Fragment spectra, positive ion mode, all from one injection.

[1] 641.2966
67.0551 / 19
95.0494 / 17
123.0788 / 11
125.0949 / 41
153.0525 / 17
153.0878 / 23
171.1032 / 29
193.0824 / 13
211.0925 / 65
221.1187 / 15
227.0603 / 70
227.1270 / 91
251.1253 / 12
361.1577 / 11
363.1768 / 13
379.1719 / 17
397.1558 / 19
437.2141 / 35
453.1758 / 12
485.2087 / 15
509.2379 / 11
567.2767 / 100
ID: Best ion formula, uncertain: C30H50KO12+. This ion alone may not settle the call. RT = 5.3 min

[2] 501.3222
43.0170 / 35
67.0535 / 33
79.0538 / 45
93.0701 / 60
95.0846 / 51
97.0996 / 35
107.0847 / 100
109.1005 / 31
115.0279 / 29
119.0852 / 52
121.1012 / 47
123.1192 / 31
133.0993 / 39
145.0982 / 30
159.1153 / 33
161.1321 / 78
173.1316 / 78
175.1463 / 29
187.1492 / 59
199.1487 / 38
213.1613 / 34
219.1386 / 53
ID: Best ion formula, uncertain: C30H45O6+. RT = 5.7 min.
Peak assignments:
m/z 219.1386 C14H19O2+
m/z 199.1487 C15H19+
m/z 187.1492 C14H19+
m/z 161.1321 C12H17+
m/z 121.1012 C9H13+
m/z 119.0852 C9H11+
m/z 109.1005 C8H13+
m/z 93.0701 C7H9+
m/z 79.0538 C6H7+
m/z 67.0535 C5H7+
m/z 43.0170 C2H3O+

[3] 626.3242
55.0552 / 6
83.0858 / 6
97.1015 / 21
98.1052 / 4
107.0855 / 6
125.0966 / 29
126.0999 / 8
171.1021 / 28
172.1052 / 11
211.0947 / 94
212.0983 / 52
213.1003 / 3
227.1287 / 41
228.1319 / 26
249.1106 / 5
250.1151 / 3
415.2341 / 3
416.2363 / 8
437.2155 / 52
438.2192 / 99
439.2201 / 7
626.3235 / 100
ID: Small ions: 125.0966 C8H13O+, 107.0855 C8H11+, 97.1015 C7H13+, 83.0858 C6H11+, 55.0552 C4H7+. RT = 5.3 min

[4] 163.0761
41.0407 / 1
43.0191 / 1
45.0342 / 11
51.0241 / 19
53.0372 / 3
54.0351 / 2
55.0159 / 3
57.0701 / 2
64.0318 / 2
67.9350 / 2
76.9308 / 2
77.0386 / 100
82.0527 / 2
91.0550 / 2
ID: Tentatively Methylcinnamate, COC(=O)C=Cc1ccccc1 (C10H10O2, [M+H]+). RT = 6.4 min.
Structure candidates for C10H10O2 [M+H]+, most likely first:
Methylcinnamate, COC(=O)C=Cc1ccccc1 0.62
other 0.38
Peak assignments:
m/z 77.0386 C6H5+
m/z 45.0342 C2H5O+

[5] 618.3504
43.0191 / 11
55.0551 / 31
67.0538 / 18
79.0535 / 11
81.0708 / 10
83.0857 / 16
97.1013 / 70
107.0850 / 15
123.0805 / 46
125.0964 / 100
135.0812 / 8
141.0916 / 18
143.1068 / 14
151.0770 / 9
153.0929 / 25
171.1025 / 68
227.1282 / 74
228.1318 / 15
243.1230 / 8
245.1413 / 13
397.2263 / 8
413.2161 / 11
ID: Small ions: 171.1025 C9H15O3+, 141.0916 C8H13O2+, 135.0812 C9H11O+, 107.0850 C8H11+, 97.1013 C7H13+, 83.0857 C6H11+, 81.0708 C6H9+, 79.0535 C6H7+, 67.0538 C5H7+, 55.0551 C4H7+. RT = 5.3 min

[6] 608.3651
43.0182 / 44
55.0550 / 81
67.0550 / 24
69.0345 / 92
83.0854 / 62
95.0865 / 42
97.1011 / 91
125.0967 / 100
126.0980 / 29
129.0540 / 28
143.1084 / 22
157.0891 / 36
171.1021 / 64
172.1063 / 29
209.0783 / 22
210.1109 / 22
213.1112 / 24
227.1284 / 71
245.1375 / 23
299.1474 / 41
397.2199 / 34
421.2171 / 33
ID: Small ions: 125.0967 C8H13O+, 97.1011 C7H13+, 95.0865 C7H11+, 83.0854 C6H11+, 69.0345 C4H5O+, 67.0550 C5H7+, 55.0550 C4H7+, 43.0182 C2H3O+. RT = 5.5 min

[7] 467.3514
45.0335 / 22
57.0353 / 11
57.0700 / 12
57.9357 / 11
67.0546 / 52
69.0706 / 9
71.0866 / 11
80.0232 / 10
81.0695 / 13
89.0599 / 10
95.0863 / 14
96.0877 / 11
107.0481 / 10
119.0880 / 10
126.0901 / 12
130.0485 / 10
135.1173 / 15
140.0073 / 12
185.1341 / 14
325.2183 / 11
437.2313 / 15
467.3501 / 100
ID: Small ions: 135.1173 C10H15+, 95.0863 C7H11+, 89.0599 C4H9O2+, 81.0695 C6H9+, 71.0866 C5H11+, 69.0706 C5H9+, 67.0546 C5H7+, 57.0700 C4H9+, 45.0335 C2H5O+. RT = 6.9 min

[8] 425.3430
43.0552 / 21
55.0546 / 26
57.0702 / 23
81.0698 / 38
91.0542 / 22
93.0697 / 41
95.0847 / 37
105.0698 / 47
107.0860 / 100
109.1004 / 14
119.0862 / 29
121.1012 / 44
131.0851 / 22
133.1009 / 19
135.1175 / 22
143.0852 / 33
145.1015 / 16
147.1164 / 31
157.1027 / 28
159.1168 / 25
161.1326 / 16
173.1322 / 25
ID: Best ion formula, uncertain: C29H45O2+. RT = 6.0 min.
Peak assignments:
m/z 173.1322 C13H17+
m/z 161.1326 C12H17+
m/z 159.1168 C12H15+
m/z 147.1164 C11H15+
m/z 145.1015 C11H13+
m/z 143.0852 C11H11+
m/z 135.1175 C10H15+
m/z 133.1009 C10H13+
m/z 131.0851 C10H11+
m/z 121.1012 C9H13+
m/z 119.0862 C9H11+
m/z 109.1004 C8H13+
m/z 107.0860 C8H11+
m/z 105.0698 C8H9+
m/z 95.0847 C7H11+
m/z 93.0697 C7H9+
m/z 91.0542 C7H7+
m/z 81.0698 C6H9+
m/z 57.0702 C4H9+
m/z 55.0546 C4H7+
m/z 43.0552 C3H7+

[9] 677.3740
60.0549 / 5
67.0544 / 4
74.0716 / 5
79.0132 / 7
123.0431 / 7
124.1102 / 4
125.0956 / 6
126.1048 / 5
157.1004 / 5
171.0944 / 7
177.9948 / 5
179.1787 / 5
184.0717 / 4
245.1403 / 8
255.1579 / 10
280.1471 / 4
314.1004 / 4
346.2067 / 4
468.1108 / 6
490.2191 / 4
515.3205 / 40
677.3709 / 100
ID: Neutral losses: C6H10O5 to 515.3205. Small ions: 74.0716 C2H8N3+, 67.0544 C5H7+. RT = 5.9 min

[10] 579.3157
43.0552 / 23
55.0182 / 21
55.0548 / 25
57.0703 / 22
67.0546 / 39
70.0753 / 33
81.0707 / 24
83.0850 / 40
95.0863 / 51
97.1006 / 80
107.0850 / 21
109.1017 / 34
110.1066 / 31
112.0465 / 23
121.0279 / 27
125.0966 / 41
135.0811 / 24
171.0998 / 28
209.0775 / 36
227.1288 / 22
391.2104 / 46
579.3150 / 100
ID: Small ions: 135.0811 C9H11O+, 125.0966 C8H13O+, 109.1017 C8H13+, 107.0850 C8H11+, 97.1006 C7H13+, 95.0863 C7H11+, 83.0850 C6H11+, 81.0707 C6H9+, 67.0546 C5H7+, 57.0703 C4H9+, 55.0548 C4H7+, 55.0182 C3H3O+, 43.0552 C3H7+. Candidate ion formulas, none certain: C29H48NaO10+ (score 0.09, explains 81%). RT = 6.5 min

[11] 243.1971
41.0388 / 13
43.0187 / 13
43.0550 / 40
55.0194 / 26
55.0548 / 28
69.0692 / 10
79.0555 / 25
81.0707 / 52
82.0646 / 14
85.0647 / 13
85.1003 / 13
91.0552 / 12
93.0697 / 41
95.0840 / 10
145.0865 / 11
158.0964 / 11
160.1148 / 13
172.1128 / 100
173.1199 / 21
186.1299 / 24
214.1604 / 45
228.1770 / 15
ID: Best ion formula, uncertain: C14H27O3+. Much of the strong signal is not assigned to this ion. RT = 6.2 min

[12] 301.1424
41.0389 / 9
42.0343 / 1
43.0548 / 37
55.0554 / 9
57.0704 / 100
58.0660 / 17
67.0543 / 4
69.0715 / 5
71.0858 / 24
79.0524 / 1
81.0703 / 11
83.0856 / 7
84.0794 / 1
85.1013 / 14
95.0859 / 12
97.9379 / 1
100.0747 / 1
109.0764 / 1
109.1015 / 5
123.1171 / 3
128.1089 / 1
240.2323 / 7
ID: Best ion formula, uncertain: C16H22NaO4+. RT = 6.6 min.
Peak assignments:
m/z 109.1015 C8H13+
m/z 95.0859 C7H11+
m/z 85.1013 C6H13+
m/z 83.0856 C6H11+
m/z 81.0703 C6H9+
m/z 71.0858 C5H11+
m/z 57.0704 C4H9+
m/z 55.0554 C4H7+
m/z 43.0548 C3H7+
m/z 41.0389 C3H5+

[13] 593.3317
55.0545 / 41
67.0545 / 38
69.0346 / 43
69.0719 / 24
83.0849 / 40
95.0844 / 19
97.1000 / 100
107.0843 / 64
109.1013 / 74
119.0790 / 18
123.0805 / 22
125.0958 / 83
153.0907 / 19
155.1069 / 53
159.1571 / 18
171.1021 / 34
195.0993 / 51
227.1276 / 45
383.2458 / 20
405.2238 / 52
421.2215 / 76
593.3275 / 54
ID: Best ion formula, uncertain: C30H50NaO10+. A better scan would help confirm this. RT = 6.2 min.
Peak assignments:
m/z 593.3275 C30H50NaO10+ (precursor)
m/z 405.2238 C21H34NaO6+
m/z 383.2458 C21H35O6+
m/z 227.1276 C12H19O4+
m/z 195.0993 C9H16NaO3+
m/z 171.1021 C9H15O3+
m/z 155.1069 C9H15O2+
m/z 153.0907 C9H13O2+
m/z 125.0958 C8H13O+
m/z 123.0805 C8H11O+
m/z 109.1013 C8H13+
m/z 83.0849 C6H11+
m/z 69.0346 C4H5O+
m/z 67.0545 C5H7+
m/z 55.0545 C4H7+

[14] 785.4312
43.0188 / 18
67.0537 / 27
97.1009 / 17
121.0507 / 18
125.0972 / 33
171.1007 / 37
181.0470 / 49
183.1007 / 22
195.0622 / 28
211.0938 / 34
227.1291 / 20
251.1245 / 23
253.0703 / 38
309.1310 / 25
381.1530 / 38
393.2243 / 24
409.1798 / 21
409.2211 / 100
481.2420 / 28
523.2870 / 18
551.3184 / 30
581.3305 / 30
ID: Small ions: 125.0972 C8H13O+, 97.1009 C7H13+, 67.0537 C5H7+, 43.0188 C2H3O+. RT = 7.3 min

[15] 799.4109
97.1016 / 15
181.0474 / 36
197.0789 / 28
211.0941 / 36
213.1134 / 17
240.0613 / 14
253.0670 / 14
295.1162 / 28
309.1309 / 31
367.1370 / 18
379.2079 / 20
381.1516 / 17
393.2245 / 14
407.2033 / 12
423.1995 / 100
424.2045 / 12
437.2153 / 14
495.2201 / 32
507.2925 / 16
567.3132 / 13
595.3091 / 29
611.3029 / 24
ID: Small ions: 97.1016 C7H13+. RT = 7.1 min

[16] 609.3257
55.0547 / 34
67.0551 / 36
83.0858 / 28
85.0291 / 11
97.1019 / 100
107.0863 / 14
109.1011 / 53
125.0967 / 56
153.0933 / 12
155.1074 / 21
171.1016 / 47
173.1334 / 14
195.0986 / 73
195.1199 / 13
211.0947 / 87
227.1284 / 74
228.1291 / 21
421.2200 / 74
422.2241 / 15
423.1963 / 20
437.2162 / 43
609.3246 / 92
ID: Small ions: 173.1334 C13H17+, 155.1074 C9H15O2+, 125.0967 C8H13O+, 109.1011 C8H13+, 107.0863 C8H11+, 97.1019 C7H13+, 85.0291 C4H5O2+, 83.0858 C6H11+, 67.0551 C5H7+, 55.0547 C4H7+. RT = 6.3 min

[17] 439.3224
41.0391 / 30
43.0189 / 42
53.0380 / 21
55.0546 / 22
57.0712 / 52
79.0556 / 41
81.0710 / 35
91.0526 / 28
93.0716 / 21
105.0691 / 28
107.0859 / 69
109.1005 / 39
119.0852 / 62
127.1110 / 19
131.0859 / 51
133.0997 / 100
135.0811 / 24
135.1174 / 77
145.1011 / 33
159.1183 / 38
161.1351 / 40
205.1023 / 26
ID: Best ion formula, uncertain: C29H43O3+. RT = 6.4 min.
Peak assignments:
m/z 205.1023 C16H13+
m/z 145.1011 C11H13+
m/z 135.1174 C10H15+
m/z 135.0811 C9H11O+
m/z 131.0859 C10H11+
m/z 119.0852 C9H11+
m/z 109.1005 C8H13+
m/z 107.0859 C8H11+
m/z 81.0710 C6H9+
m/z 55.0546 C4H7+
m/z 53.0380 C4H5+
m/z 43.0189 C2H3O+
m/z 41.0391 C3H5+

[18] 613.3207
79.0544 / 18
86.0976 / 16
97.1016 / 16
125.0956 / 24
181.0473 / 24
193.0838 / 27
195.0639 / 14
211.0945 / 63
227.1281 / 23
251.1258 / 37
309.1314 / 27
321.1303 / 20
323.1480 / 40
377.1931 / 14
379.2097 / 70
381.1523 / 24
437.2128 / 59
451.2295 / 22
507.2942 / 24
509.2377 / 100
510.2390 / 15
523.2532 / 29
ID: Small ions: 97.1016 C7H13+, 86.0976 C5H12N+, 79.0544 C6H7+. RT = 5.4 min

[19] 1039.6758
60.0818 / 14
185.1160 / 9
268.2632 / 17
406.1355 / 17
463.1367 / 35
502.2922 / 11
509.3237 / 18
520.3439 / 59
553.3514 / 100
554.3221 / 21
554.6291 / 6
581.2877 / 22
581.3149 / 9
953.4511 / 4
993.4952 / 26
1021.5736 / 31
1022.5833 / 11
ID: Best ion formula, uncertain: C52H101N2O14P2+. This ion alone may not settle the call. Much of the strong signal is not assigned to this ion. RT = 5.9 min

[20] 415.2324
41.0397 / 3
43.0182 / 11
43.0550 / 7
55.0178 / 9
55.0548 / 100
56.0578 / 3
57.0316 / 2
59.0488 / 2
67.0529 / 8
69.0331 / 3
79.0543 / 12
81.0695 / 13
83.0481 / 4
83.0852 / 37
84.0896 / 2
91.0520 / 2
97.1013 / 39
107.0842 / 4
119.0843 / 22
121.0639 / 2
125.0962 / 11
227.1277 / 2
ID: Best ion formula, uncertain: C21H35O8+. A better scan would help confirm this. RT = 7.3 min.
Peak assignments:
m/z 125.0962 C8H13O+
m/z 97.1013 C7H13+
m/z 83.0852 C6H11+
m/z 81.0695 C6H9+
m/z 79.0543 C6H7+
m/z 55.0548 C4H7+
m/z 55.0178 C3H3O+
m/z 43.0550 C3H7+
m/z 43.0182 C2H3O+

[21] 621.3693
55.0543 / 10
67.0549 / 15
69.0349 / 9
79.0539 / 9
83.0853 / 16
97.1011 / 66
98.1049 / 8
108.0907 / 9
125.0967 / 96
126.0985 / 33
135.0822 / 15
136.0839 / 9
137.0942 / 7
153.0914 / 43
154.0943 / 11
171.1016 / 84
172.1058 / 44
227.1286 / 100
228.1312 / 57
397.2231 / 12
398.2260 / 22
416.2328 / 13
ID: Small ions: 125.0967 C8H13O+, 97.1011 C7H13+, 83.0853 C6H11+, 79.0539 C6H7+, 67.0549 C5H7+, 55.0543 C4H7+. RT = 5.4 min

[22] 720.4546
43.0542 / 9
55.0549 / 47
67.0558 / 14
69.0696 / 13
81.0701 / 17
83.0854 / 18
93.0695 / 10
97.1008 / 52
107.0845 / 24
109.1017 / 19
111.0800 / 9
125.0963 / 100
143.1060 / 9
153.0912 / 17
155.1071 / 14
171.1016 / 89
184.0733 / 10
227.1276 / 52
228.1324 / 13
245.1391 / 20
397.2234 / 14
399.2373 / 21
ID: Small ions: 109.1017 C8H13+, 97.1008 C7H13+, 93.0695 C7H9+, 83.0854 C6H11+, 81.0701 C6H9+, 69.0696 C5H9+, 55.0549 C4H7+, 43.0542 C3H7+. Candidate ion formulas, none certain: C36H66NO13+ (score 0.12, explains 88%). RT = 7.3 min

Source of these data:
Study design: Pooled quality control sample made from 199 apple fruit samples was analysed by data-dependent iterative MS/MS to support metabolite annotation. Runs differ only in collision energy (20 eV or 40 eV) with five injections each.
Run type: pooled QC
Method: positive ESI, C18, iterative data-dependent MS/MS, collision energy 40 eV
Title: Apple Fruit Methanolic Extraction of Metabolites - Data Dependent LC-MSMS
Tags: apple, methanol, fruit, food, metabolomics
